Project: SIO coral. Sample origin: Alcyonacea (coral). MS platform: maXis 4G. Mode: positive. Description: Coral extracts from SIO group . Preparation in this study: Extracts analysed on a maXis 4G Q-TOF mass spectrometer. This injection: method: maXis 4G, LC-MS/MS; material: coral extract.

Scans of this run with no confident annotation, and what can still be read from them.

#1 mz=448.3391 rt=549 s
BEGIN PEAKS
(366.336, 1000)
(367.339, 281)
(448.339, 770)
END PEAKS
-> Tentative formulas, best first: C27H46NO4+, score 0.20.

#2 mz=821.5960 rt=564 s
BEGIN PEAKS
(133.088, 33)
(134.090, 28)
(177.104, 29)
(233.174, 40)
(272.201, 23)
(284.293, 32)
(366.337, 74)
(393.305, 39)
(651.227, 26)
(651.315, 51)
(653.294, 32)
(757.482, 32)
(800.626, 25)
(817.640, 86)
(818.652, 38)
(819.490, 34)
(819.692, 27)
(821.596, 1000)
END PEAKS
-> Composition C42H86NaO13+; not identified further. This ion alone may not settle the call.

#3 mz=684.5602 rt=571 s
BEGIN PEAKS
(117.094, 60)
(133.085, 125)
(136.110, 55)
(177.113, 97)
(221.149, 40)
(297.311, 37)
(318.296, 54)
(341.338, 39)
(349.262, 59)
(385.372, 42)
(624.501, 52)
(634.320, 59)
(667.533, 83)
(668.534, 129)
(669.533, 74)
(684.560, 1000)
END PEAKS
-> Composition C36H78NO10+; not identified further. This scan alone may not settle the call.

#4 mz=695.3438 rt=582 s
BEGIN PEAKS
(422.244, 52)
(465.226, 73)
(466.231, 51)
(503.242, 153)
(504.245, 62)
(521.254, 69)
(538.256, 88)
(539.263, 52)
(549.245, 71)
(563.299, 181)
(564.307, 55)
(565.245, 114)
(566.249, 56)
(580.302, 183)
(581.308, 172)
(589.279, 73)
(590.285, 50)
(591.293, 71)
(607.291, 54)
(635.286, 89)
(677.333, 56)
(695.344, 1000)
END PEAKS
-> Mass differences fit H2O to 677.333, C5H8O4 to 563.299. Tentative formulas, best first: C40H47N4O7+, score 0.09.

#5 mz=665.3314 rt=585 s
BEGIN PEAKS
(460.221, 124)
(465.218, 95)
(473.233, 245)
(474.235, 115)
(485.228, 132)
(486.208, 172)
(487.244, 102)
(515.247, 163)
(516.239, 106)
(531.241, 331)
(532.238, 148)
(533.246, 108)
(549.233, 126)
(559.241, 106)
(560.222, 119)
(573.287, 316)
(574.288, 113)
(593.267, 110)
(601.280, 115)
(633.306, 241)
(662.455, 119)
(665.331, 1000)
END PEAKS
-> Tentative composition C39H45N4O6+. This scan alone may not settle the call.
Annotated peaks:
460.221 C27H30N3O4+
465.218 C30H29N2O3+
486.208 C36H26N2+•
487.244 C29H33N3O4+•
515.247 C38H31N2+
531.241 C38H31N2O+
532.238 C37H30N3O+
573.287 C38H39NO4+•
593.267 C39H35N3O3+•
601.280 C37H37N4O4+ (loss of C2H8O2)
633.306 C38H41N4O5+ (loss of CH4O)
665.331 C39H45N4O6+ (precursor)
Possible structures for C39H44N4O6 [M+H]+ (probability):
0.12 C=Cc1c2[nH]c(c1C)C=C1NC(C3=c4[nH]c(c(C)c4C(=O)C3C(=O)OC)=Cc3[nH]c(c(=CO)c3CC)=C2)C(CCC(=O)OCC=CC)C1C
0.09 C=Cc1c2[nH]c(c1C)C=C1NC(=C3c4[nH]c(c(C)c4C(=O)C3C(=O)OC)C=c3[nH]c(c(C=O)c3CC)=C2)C(CCC(=O)OCCCC)C1C
0.04 CC=CCOC(=O)CCC1C(C)=C2C=c3[nH]c(c(CC)c3C)=Cc3[nH]c(c(CC)c3C=O)C=c3[nH]c4c(c3C)C(=O)C(C(=O)OC)C=4C1N2
0.75 something else

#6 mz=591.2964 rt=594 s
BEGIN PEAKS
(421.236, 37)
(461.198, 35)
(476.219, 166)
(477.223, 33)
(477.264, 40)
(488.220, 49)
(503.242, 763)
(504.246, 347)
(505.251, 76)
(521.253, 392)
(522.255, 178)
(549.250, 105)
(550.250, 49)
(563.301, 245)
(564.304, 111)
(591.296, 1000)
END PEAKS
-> Mass differences fit CO to 563.301, C3H6 to 549.250.

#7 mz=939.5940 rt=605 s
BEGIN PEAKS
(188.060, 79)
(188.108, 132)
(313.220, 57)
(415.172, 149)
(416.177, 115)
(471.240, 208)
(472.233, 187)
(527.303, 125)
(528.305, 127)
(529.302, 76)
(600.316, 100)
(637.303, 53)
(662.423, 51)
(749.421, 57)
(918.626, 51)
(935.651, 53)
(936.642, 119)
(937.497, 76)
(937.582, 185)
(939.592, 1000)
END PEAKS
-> Tentative composition C56H84NaO10+. This scan alone may not settle the call.

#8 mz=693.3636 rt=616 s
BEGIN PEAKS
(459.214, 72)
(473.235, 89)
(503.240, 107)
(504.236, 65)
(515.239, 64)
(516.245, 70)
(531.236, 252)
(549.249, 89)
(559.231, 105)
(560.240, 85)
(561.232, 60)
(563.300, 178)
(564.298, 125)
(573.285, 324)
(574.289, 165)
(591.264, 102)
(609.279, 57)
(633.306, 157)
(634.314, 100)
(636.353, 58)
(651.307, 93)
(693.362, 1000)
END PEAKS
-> Tentative composition C41H49N4O6+. Class: Tetrapyrroles and derivatives.
Annotated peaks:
473.235 C33H31NO2+•
504.236 C30H34NO6+
515.239 C32H35O6+
516.245 C30H34N3O5+
531.236 C33H31N4O3+
549.249 C33H33N4O4+
559.231 C36H33NO5+•
560.240 C36H34NO5+
563.300 C35H39N4O3+
564.298 C39H38N3O+
573.285 C36H37N4O3+
574.289 C33H40N3O6+
609.279 C36H39N3O6+•
633.306 C38H41N4O5+ (loss of C3H8O)
634.314 C40H44NO6+ (loss of CH5N3)
636.353 C40H48N2O5+•
693.362 C41H49N4O6+ (precursor)

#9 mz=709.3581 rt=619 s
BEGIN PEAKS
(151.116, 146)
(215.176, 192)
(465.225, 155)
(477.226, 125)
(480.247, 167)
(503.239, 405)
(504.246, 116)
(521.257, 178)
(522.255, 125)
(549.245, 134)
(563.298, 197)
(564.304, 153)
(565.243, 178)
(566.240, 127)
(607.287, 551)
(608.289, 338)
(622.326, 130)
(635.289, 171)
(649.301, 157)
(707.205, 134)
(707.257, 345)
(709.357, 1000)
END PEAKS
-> Mass differences fit C6H10O4 to 563.298.

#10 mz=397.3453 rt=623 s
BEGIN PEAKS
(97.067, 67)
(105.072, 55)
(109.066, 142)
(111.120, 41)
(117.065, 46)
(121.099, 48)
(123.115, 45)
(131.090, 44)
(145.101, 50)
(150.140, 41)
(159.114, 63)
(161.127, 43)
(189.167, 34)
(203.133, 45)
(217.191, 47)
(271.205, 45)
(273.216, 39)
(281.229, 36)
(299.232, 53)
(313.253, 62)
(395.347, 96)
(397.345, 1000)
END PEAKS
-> Tentative composition C28H45O+.

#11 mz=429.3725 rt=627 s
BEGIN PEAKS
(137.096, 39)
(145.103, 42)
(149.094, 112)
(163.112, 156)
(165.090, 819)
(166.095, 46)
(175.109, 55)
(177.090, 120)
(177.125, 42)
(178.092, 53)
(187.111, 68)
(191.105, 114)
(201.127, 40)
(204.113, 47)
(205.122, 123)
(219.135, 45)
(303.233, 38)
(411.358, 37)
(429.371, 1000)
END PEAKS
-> Ion C29H49O2+, likely [M+H]+ of C29H48O2; structure open.
Annotated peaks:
137.096 C9H13O+
163.112 C11H15O+
165.090 C10H13O2+
177.090 C11H13O2+
187.111 C13H15O+
201.127 C14H17O+
205.122 C13H17O2+
429.371 C29H49O2+ (precursor)
Possible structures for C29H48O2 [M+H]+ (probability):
0.30 C=C(C)CCCC(C)CCCC(C)CCCC1(C)CCc2c(C)c(O)c(C)c(C)c2O1
0.03 C=C(C)C(CCC(C)CCCC(C)C)CCC1(C)CCc2c(C)c(O)c(C)c(C)c2O1
0.67 something else

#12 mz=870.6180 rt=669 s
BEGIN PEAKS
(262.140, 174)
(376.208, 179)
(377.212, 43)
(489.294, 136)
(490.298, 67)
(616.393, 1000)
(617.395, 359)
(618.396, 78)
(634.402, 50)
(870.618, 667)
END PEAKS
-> A weak lead: PS 40:0, C46H90NO10P, [M+Na]+.
Annotated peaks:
262.140 C13H21NNaO3+
634.402 C30H62NNaO9P+
870.618 C46H90NNaO10P+ (precursor)

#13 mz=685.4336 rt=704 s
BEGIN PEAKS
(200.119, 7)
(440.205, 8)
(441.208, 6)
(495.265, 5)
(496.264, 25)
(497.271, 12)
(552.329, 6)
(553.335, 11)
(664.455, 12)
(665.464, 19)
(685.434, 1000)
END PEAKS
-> Tentative composition C42H63NaO4P+. This ion alone may not settle the call.
